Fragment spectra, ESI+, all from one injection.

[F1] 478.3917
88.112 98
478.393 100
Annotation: Low-mass fragments fit 88.112 C5H14N+. Candidate ion formulas, none certain: C29H52NO4+ (score 0.39, explains 82%). RT = 7.5 min

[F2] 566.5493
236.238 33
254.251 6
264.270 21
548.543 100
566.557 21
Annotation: Candidate ion formulas, none certain: C36H72NO3+ (score 0.34, explains 42%). RT = 7.5 min

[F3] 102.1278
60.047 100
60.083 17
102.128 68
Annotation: Tentative composition C6H16N+. RT = 7.5 min

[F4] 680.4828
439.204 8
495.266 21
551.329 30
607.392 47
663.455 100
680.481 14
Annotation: Tentatively Tris(2,4-di-tert-butylphenyl)phosphate, CC(C)(C)c1ccc(OP(=O)(Oc2ccc(C(C)(C)C)cc2C(C)(C)C)Oc2ccc(C(C)(C)C)cc2C(C)(C)C)c(C(C)(C)C)c1 (C42H63O4P, [M+NH4]+). RT = 7.6 min.
Structure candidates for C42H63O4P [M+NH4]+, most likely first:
- Tris(2,4-di-tert-butylphenyl)phosphate, CC(C)(C)c1ccc(OP(=O)(Oc2ccc(C(C)(C)C)cc2C(C)(C)C)Oc2ccc(C(C)(C)C)cc2C(C)(C)C)c(C(C)(C)C)c1 0.58
- tris(3,5-ditert-butylphenyl) phosphate, CC(C)(C)c1cc(OP(=O)(Oc2cc(C(C)(C)C)cc(C(C)(C)C)c2)Oc2cc(C(C)(C)C)cc(C(C)(C)C)c2)cc(C(C)(C)C)c1 0.04
- not listed 0.38
Peak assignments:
- 680.481 = C42H67NO4P+ (precursor)
- 663.455 = C42H64O4P+ loss of NH3
- 607.392 = C38H56O4P+ loss of C4H11N
- 551.329 = C34H48O4P+
- 495.266 = C30H40O4P+
- 439.204 = C26H32O4P+

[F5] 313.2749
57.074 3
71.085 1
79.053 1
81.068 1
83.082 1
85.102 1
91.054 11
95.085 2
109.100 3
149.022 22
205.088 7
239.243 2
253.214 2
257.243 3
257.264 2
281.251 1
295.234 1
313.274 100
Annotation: Low-mass fragments fit 109.100 C8H13+, 95.085 C7H11+, 91.054 C7H7+, 85.102 C6H13+. Possible markers: 91.054 (benzyl or tropylium). RT = 7.6 min

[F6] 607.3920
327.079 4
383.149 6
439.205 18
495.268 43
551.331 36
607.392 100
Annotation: C38H56O4P+; most likely C38H55O4P as [M+H]+. No structure assigned. RT = 7.6 min.
Structure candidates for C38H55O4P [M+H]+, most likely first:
- CC(C)(C)c1ccc(OP(=O)(Oc2ccc(C(C)(C)C)cc2C(C)(C)C)Oc2ccc(C(C)(C)C)cc2C(C)(C)C)cc1 (in silico) 0.16
- (2-tert-butylphenyl) bis(2,4-ditert-butylphenyl) phosphate, CC(C)(C)c1ccc(OP(=O)(Oc2ccccc2C(C)(C)C)Oc2ccc(C(C)(C)C)cc2C(C)(C)C)c(C(C)(C)C)c1 0.04
- not listed 0.80
Peak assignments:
- 607.392 = C38H56O4P+ (precursor)
- 551.331 = C34H48O4P+ loss of C4H8
- 495.268 = C30H40O4P+
- 439.205 = C26H32O4P+

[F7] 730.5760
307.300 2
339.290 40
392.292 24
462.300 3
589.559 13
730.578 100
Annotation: A weak lead: PE O-36:2, C41H80NO7P, [M+H]+. RT = 7.7 min.
Peak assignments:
- 730.578 = C41H81NO7P+ (precursor)
- 462.300 = C23H45NO6P+
- 392.292 = C20H43NO4P+
- 339.290 = C21H39O3+
- 307.300 = C21H39O+

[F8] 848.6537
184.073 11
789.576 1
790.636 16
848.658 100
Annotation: Tentative composition C50H91NO7P+. RT = 7.8 min

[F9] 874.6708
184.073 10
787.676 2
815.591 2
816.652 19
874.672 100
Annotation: Tentative composition C52H93NO7P+. RT = 7.8 min

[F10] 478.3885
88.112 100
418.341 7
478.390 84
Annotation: Tentative composition C29H52NO4+. A better scan would help confirm this. RT = 7.8 min.
Peak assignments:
- 478.390 = C29H52NO4+ (precursor)
- 88.112 = C5H14N+

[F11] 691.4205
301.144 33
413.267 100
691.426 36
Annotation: Tentative composition C40H60NaO8+. A better scan would help confirm this. RT = 7.9 min.
Peak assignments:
- 691.426 = C40H60NaO8+ (precursor)
- 301.144 = C18H21O4+

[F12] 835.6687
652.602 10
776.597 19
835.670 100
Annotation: Tentative composition C47H93N2NaO6P+. A better scan would help confirm this. RT = 7.9 min

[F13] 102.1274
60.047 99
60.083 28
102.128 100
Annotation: Tentative composition C6H16N+. RT = 8.0 min

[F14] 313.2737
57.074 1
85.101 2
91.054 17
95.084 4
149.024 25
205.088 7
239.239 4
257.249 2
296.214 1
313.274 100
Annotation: Low-mass fragments fit 91.054 C7H7+, 85.101 C6H13+. Possible markers: 91.054 (benzyl or tropylium). RT = 8.0 min

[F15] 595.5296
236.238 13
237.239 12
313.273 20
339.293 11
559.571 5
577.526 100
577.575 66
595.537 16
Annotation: Tentative composition C37H71O5+. A better scan would help confirm this. RT = 8.0 min

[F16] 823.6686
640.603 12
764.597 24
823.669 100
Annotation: Ion formula C46H93N2NaO6P+; adduct and structure open. A better scan would help confirm this. RT = 8.0 min

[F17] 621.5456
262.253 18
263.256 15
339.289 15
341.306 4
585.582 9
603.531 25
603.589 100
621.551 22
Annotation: Tentative composition C39H73O5+. Some main peaks are unassigned, so the spectrum may be mixed. RT = 8.1 min

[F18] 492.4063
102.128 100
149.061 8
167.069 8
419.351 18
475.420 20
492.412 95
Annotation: Candidate ion formulas, none certain: C30H54NO4+ (score 0.66, explains 49%). If right, neutral C30H53NO4, [M+H]+. Assuming C30H54NO4+: assigned ions: 419.351 C27H47O3+, 102.128 C6H16N+. RT = 8.1 min

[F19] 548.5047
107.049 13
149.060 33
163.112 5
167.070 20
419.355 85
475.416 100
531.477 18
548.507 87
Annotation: [M+NH4]+ of C35H62O3; probably Irganox 1076, CCCCCCCCCCCCCCCCCCOC(=O)CCc1cc(C(C)(C)C)c(O)c(C(C)(C)C)c1 or a near isomer. RT = 8.1 min.
Structure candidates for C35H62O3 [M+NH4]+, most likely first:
- Irganox 1076, CCCCCCCCCCCCCCCCCCOC(=O)CCc1cc(C(C)(C)C)c(O)c(C(C)(C)C)c1 0.77
- octadecyl 3-(2,3-ditert-butyl-4-hydroxyphenyl)propanoate, CCCCCCCCCCCCCCCCCCOC(=O)CCc1ccc(O)c(C(C)(C)C)c1C(C)(C)C 0.03
- not listed 0.20
Peak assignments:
- 548.507 = C35H66NO3+ (precursor)
- 531.477 = C35H63O3+ loss of NH3
- 475.416 = C31H55O3+ loss of C4H11N
- 167.070 = C9H11O3+
- 163.112 = C11H15O+
- 149.060 = C9H9O2+
- 107.049 = C7H7O+

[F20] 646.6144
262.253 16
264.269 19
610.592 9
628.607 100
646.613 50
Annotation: Ion formula C42H80NO3+; adduct and structure open. RT = 8.2 min

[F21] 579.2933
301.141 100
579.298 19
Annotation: Tentative composition C32H44NaO8+. A better scan would help confirm this. RT = 8.2 min.
Peak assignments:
- 579.298 = C32H44NaO8+ (precursor)
- 301.141 = C16H22NaO4+

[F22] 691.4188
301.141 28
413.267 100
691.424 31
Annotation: Tentative composition C40H60NaO8+. RT = 8.2 min.
Peak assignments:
- 691.424 = C40H60NaO8+ (precursor)
- 301.141 = C16H22NaO4+

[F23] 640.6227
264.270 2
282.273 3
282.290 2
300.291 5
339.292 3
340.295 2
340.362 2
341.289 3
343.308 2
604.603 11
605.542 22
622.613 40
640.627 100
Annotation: A weak lead: Cer 40:0;O3, C40H81NO4, [M+H]+. RT = 8.2 min.
Peak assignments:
- 640.627 = C40H82NO4+ (precursor)
- 622.613 = C40H80NO3+ loss of H2O
- 604.603 = C40H78NO2+ loss of 2 H2O
- 300.291 = C18H38NO2+
- 264.270 = C18H34N+

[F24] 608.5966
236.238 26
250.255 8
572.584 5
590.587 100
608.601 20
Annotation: A weak lead: Cer 39:1;O2, C39H77NO3, [M+H]+. RT = 8.3 min.
Peak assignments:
- 608.601 = C39H78NO3+ (precursor)
- 590.587 = C39H76NO2+ loss of H2O
- 236.238 = C16H30N+

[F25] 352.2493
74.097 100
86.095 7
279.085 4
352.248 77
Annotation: Tentative composition C20H34NO4+. RT = 8.4 min.
Peak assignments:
- 352.248 = C20H34NO4+ (precursor)
- 74.097 = C4H12N+

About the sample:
Run type: pooled QC
Method: reversed-phase LC-MS positive mode QTOF
Project: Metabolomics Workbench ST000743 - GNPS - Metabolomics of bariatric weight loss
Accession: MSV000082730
